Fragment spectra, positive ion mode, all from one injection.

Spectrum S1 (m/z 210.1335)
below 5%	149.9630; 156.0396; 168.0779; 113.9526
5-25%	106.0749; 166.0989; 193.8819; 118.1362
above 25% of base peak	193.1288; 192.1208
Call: The ion is C8H20NO5+. A better scan would help confirm this. Some main peaks are unassigned, so the spectrum may be mixed. Eluted at 4.5 min.

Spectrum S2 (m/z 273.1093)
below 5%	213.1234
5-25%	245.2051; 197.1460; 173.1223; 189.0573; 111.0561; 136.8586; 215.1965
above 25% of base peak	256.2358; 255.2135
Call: The ion is C14H18NaO4+. Another ion of the same compound would help confirm this. Some main peaks are unassigned, so the spectrum may be mixed. Eluted at 4.5 min.

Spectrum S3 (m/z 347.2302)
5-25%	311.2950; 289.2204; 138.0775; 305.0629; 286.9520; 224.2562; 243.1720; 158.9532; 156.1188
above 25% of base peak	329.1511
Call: Best ion formula, uncertain: C18H32N2NaO3+. Another ion of the same compound would help confirm this. Some main peaks are unassigned, so the spectrum may be mixed. Eluted at 5.3 min.

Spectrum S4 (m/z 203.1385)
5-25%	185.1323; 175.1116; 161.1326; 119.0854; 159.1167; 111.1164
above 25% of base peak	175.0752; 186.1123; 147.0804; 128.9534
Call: Losses from the precursor: NH3 to 186.1123. Fragments with one fitting formula: 111.1164 C8H15+. Eluted at 5.3 min.

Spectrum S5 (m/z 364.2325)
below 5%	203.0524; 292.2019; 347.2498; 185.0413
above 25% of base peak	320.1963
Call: Best ion formula, uncertain: C17H34NO7+. Another ion of the same compound would help confirm this. Some main peaks are unassigned, so the spectrum may be mixed. Eluted at 5.4 min.

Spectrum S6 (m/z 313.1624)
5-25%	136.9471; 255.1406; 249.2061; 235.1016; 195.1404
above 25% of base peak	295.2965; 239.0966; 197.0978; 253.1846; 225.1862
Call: No annotation. Eluted at 5.6 min.

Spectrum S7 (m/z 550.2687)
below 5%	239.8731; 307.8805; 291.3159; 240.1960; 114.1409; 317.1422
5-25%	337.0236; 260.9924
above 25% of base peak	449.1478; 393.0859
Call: No confident match or formula. Eluted at 12.3 min.

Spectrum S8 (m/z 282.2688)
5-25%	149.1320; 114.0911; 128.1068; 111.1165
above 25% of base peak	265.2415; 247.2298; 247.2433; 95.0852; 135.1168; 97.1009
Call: Losses from the precursor: NH3 to 265.2415. Eluted at 12.6 min.

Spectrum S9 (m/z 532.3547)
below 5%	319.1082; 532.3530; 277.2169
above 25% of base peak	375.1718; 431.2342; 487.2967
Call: Losses from the precursor: C2H7N to 487.2967. Formula candidates: C31H51NO4P+, score 0.75. Top candidate: [M+H]+ of C31H50NO4P. Under C31H51NO4P+: main product ions: 487.2967 C29H44O4P+, 431.2342 C25H36O4P+, 375.1718 C21H28O4P+, 319.1082 C17H20O4P+. Eluted at 13.0 min.

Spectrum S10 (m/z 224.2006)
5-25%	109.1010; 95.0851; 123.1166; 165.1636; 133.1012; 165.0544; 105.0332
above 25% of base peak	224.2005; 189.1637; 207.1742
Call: Tentatively the lipid FA 14:2 amide (C14H25NO, [M+H]+). Eluted at 13.3 min.
Peak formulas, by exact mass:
  m/z 95.0851 C7H11+
  m/z 109.1010 C8H13+
  m/z 123.1166 C9H15+
  m/z 165.1636 C12H21+
  m/z 189.1637 C14H21+
  m/z 207.1742 C14H23O+
  m/z 224.2005 C14H26NO+ (precursor)

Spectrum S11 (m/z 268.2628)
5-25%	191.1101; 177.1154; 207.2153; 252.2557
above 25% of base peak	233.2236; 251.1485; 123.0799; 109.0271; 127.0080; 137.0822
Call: Best ion formula, uncertain: C17H34NO+. Eluted at 13.5 min.

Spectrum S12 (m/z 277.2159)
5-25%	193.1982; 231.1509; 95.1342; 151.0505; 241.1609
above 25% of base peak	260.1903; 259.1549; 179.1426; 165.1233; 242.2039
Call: The ion is C18H29O2+. A better scan would help confirm this. Eluted at 16.3 min.

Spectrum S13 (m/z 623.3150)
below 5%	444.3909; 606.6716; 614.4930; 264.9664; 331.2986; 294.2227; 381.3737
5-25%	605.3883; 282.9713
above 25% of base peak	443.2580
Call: The ion is C27H53NaO12P+. A better scan would help confirm this. Eluted at 17.9 min.

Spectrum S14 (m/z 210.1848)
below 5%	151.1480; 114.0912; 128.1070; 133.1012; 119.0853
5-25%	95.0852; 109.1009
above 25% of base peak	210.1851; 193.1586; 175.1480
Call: Tentatively the lipid FA 13:2 amide (C13H23NO, [M+H]+). Eluted at 21.5 min.
Peak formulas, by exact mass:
  m/z 95.0852 C7H11+
  m/z 109.1009 C8H13+
  m/z 114.0912 C6H12NO+
  m/z 128.1070 C7H14NO+
  m/z 133.1012 C10H13+
  m/z 151.1480 C11H19+
  m/z 175.1480 C13H19+
  m/z 193.1586 C13H21O+
  m/z 210.1851 C13H24NO+ (precursor)

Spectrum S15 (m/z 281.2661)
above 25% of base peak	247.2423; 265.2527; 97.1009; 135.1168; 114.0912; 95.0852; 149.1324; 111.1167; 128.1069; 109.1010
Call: Unassigned. Eluted at 24.0 min.

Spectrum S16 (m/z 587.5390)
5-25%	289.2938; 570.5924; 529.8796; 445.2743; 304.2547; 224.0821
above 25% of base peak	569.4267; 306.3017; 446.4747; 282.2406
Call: Best ion formula, uncertain: C39H71O3+. Another ion of the same compound would help confirm this. Some main peaks are unassigned, so the spectrum may be mixed. Eluted at 24.6 min.

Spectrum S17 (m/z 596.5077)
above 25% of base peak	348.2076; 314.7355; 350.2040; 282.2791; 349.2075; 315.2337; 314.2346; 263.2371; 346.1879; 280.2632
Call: Unknown. Eluted at 24.9 min.

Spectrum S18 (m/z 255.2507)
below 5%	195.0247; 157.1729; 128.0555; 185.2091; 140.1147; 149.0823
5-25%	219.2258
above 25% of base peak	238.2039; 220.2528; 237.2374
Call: Best ion formula, uncertain: C16H32NO+. What was isolated is the M+1 isotope of that ion. Eluted at 26.3 min.

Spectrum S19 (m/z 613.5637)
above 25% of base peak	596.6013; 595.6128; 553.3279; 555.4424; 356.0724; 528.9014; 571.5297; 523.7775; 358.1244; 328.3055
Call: Best ion formula, uncertain: C38H74N2NaO2+. Another ion of the same compound would help confirm this. Some main peaks are unassigned, so the spectrum may be mixed. Eluted at 27.8 min.

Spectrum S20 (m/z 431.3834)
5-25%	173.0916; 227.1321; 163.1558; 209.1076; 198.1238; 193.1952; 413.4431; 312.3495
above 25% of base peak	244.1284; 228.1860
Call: Fragments with one fitting formula: 173.0916 C7H13N2O3+, 163.1558 C6H19N4O+. Eluted at 28.1 min.

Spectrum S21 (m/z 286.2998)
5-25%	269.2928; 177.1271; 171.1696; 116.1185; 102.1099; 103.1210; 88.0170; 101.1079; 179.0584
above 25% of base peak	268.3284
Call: Unknown. Eluted at 29.8 min.

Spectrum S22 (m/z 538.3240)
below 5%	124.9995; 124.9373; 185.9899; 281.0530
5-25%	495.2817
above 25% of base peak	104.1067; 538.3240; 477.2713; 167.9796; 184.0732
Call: Fragments with one fitting formula: 104.1067 C5H14NO+. Often a marker: 104.1067 (choline); isomers are possible. Formula candidates: C29H45N3NaO5+, score 0.13. Eluted at 33.0 min.

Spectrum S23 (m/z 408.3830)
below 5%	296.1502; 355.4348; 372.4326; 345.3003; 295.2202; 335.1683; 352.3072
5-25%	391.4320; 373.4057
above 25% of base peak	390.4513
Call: The ion is C26H50NO2+. A better scan would help confirm this. Some main peaks are unassigned, so the spectrum may be mixed. Eluted at 33.7 min.

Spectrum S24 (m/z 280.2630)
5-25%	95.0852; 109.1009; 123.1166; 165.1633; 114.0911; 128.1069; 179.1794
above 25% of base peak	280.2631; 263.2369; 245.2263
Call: C18H34NO+; most likely C18H33NO as [M+H]+. No structure assigned. Class: Fatty Acyls. Eluted at 43.0 min.
Peak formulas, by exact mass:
  m/z 95.0852 C7H11+
  m/z 109.1009 C8H13+
  m/z 114.0911 C6H12NO+
  m/z 123.1166 C9H15+
  m/z 128.1069 C7H14NO+
  m/z 165.1633 C12H21+
  m/z 179.1794 C13H23+
  m/z 245.2263 C18H29+
  m/z 263.2369 C18H31O+
  m/z 280.2631 C18H34NO+ (precursor)

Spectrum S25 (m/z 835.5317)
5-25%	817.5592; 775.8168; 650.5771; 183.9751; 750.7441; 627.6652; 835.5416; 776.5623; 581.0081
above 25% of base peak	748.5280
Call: Best ion formula, uncertain: C43H80O13P+. Another ion of the same compound would help confirm this. Eluted at 43.8 min.

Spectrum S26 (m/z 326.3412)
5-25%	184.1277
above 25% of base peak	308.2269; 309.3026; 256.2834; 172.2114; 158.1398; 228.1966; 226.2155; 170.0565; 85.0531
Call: No annotation. Eluted at 44.3 min.

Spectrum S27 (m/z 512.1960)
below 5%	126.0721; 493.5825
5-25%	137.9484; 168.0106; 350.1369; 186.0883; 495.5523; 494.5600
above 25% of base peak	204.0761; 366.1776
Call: The ion is C20H34NO14+. A better scan would help confirm this. Eluted at 44.8 min.

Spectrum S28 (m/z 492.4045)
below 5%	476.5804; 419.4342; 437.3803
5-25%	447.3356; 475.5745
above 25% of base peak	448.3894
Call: Formula candidates: C30H54NO4+, score 0.47. Eluted at 45.1 min.

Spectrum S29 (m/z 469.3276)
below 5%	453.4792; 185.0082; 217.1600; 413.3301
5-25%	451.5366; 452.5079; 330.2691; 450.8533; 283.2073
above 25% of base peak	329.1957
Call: Best ion formula, uncertain: C28H46NaO4+. Another ion of the same compound would help confirm this. Eluted at 48.1 min.

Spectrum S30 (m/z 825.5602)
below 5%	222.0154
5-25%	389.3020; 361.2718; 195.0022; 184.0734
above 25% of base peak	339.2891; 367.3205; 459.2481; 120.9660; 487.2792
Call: Best ion formula, uncertain: C44H83NaO10P+. Eluted at 51.7 min.
Peak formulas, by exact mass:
  m/z 195.0022 C3H9NaO6P+
  m/z 339.2891 C21H39O3+
  m/z 361.2718 C21H38NaO3+
  m/z 367.3205 C23H43O3+
  m/z 389.3020 C23H42NaO3+
  m/z 459.2481 C21H41NaO7P+
  m/z 487.2792 C23H45NaO7P+

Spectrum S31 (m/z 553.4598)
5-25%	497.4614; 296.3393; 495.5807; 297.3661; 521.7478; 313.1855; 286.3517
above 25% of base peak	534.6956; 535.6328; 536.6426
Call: Best ion formula, uncertain: C35H62NaO3+. Another ion of the same compound would help confirm this. Eluted at 62.3 min.

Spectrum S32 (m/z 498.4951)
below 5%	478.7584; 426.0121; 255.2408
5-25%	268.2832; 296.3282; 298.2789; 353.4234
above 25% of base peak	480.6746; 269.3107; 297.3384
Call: Best ion formula, uncertain: C32H65O3+. What was isolated is the M+1 isotope of that ion. Eluted at 63.8 min.

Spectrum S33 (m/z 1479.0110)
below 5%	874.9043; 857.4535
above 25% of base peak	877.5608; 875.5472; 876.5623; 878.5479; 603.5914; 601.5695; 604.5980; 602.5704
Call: Best ion formula, uncertain: C81H148NaO17P2+. What was isolated is the M+1 isotope of that ion. Eluted at 66.6 min.

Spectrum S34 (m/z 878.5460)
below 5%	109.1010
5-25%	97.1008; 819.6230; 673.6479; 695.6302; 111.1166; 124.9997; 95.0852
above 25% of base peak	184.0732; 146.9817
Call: Fragments with one fitting formula: 111.1166 C8H15+, 97.1008 C7H13+, 95.0852 C7H11+. Eluted at 68.6 min.

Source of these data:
Organism or sample type: Homo sapiens
MS platform: LTQ Orbitrap Velos
Study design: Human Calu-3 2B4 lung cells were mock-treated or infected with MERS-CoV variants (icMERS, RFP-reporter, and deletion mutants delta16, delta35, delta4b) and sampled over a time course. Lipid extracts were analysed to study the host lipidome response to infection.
Material: Calu-3 2B4 cells
Method: lipidomics, positive mode
Time: 24 hours
Treatment: mock infection
Study: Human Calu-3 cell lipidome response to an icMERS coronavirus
